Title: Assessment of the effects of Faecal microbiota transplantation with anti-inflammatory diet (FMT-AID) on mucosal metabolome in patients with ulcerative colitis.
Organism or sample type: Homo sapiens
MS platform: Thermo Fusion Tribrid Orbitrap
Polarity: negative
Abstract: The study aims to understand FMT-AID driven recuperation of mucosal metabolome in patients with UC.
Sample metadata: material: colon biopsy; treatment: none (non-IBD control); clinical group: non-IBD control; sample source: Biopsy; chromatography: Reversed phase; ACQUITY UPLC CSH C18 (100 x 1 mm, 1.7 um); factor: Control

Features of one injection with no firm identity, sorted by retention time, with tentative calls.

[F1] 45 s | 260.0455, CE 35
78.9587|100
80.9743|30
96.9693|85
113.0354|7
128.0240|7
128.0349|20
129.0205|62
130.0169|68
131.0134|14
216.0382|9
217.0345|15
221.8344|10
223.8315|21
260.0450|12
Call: No confident formula. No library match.

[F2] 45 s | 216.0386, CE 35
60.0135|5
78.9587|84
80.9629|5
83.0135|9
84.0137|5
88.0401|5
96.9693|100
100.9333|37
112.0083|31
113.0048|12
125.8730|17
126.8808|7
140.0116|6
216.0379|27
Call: No confident formula. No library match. The spectrum may be mixed.

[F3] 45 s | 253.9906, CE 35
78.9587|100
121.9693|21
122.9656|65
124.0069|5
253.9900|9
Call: Reads as inorganic or metal-containing ion.
